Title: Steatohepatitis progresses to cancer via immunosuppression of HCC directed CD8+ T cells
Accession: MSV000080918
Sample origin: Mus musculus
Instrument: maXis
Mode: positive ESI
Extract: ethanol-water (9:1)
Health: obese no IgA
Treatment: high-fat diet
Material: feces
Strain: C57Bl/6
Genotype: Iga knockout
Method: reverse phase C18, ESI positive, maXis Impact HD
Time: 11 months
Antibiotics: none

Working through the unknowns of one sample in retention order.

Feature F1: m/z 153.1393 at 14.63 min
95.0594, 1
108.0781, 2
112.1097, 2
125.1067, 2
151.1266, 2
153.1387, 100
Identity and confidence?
Ion formula C9H17N2+; adduct and structure open.

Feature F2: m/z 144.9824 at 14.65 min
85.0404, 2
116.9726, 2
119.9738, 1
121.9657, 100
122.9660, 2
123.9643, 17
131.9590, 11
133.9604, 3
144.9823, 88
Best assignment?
Reads as inorganic or metal-containing ion.

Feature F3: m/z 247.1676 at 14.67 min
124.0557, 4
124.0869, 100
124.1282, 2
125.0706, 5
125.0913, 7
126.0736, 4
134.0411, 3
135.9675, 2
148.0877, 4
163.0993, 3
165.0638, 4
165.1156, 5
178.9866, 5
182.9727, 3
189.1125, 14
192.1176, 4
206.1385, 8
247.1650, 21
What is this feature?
Ion formula C12H19N6+; adduct and structure open. A better scan would help confirm this.

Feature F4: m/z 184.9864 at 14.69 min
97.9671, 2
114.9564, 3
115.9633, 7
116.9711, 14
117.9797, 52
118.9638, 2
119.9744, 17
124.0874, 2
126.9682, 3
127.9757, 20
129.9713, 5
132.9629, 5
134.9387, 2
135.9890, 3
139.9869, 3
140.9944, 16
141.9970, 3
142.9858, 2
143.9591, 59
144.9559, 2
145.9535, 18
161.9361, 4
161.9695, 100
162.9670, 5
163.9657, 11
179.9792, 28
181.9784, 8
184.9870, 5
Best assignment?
Reads as inorganic or metal-containing ion.

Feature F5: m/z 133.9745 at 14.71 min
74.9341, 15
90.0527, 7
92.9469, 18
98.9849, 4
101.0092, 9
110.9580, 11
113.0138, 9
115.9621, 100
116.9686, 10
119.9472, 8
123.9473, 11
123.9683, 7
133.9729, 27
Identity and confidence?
Reads as inorganic or metal-containing ion.

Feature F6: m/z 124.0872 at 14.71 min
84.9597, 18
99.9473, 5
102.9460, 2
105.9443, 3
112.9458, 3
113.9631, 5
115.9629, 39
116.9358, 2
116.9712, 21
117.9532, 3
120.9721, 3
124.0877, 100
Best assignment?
Reads as inorganic or metal-containing ion.

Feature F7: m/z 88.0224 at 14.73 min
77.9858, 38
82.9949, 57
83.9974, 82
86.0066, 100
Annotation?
Ion formula C3H6NS+; adduct and structure open. A better scan would help confirm this.

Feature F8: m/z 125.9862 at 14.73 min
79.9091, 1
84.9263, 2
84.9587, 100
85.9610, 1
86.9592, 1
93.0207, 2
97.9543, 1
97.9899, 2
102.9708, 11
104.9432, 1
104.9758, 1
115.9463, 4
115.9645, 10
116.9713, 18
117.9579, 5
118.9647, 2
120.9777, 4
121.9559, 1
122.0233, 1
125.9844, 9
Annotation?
Reads as inorganic or metal-containing ion.

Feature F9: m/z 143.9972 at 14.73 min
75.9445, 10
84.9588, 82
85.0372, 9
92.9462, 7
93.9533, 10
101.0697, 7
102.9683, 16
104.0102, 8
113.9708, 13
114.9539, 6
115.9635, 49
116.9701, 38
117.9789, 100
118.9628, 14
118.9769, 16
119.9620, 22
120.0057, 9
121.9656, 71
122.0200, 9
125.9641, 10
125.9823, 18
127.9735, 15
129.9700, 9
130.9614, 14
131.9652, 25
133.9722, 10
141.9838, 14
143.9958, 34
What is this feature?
Reads as inorganic or metal-containing ion.

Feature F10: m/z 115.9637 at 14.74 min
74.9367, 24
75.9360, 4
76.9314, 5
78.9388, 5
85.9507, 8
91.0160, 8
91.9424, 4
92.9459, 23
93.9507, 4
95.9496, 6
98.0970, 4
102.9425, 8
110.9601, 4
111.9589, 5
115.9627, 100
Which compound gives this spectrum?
Reads as inorganic or metal-containing ion.

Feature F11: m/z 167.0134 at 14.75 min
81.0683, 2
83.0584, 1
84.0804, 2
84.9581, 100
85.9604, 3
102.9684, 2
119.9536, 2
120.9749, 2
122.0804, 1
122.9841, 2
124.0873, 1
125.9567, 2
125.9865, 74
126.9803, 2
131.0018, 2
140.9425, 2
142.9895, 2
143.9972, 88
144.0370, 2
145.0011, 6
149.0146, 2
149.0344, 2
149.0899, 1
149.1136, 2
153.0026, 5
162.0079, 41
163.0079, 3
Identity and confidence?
Reads as inorganic or metal-containing ion.

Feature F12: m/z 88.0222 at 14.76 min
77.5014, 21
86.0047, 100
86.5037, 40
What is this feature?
Ion formula C3H6NS+; adduct and structure open. A better scan would help confirm this.

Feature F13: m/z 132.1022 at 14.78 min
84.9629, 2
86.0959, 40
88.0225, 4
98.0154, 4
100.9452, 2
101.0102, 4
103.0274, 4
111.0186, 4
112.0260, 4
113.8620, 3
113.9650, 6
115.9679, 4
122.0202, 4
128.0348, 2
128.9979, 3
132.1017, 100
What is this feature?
Ion C6H14NO2+, likely [M+H]+ of C6H13NO2; structure open. Class: Carboxylic acids and derivatives. A better scan would help confirm this.
Candidates for C6H13NO2 [M+H]+, with the chance of each: Leucine, CC(C)CC(N)C(=O)O: 8% | Isoleucine, CCC(C)C(N)C(=O)O: 3% | not listed: 89%

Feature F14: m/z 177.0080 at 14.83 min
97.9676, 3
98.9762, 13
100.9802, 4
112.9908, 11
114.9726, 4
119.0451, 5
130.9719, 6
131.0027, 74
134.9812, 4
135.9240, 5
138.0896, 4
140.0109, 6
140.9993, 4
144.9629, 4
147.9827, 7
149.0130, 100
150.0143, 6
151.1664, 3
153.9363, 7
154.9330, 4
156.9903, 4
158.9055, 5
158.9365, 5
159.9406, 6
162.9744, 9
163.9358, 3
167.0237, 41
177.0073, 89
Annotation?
Reads as metal adduct ion.

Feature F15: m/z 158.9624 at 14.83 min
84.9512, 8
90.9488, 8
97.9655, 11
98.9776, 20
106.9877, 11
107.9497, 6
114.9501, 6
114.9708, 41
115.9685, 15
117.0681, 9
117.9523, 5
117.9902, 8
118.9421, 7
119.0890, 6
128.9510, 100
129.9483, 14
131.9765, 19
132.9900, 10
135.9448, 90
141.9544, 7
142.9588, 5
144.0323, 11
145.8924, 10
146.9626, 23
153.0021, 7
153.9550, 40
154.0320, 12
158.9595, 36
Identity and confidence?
Reads as inorganic or metal-containing ion.

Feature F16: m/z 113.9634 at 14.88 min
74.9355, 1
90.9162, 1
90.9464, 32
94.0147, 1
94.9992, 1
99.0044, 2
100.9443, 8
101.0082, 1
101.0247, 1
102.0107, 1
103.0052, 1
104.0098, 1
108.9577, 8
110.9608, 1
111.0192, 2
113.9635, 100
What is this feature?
Reads as inorganic or metal-containing ion.

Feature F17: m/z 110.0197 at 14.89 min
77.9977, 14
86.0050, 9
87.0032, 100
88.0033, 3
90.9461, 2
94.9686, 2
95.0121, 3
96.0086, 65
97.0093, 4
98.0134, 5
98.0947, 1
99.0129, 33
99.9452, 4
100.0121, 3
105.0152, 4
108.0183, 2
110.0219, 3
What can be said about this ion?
Likely magnesium adduct ion: MgC2H7O2Na+.

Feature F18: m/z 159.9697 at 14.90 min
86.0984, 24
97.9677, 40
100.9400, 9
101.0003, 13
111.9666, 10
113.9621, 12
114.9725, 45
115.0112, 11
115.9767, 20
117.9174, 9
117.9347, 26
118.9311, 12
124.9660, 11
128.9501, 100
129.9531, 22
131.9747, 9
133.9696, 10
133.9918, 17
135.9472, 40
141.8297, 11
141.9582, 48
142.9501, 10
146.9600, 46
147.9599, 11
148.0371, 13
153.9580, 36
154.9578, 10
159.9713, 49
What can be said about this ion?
Reads as inorganic or metal-containing ion.

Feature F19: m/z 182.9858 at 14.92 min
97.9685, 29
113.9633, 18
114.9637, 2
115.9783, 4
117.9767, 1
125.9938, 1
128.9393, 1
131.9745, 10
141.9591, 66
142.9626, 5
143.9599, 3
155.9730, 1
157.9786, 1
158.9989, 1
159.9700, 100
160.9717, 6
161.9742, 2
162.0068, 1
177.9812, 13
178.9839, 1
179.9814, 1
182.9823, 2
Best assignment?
Reads as inorganic or metal-containing ion.
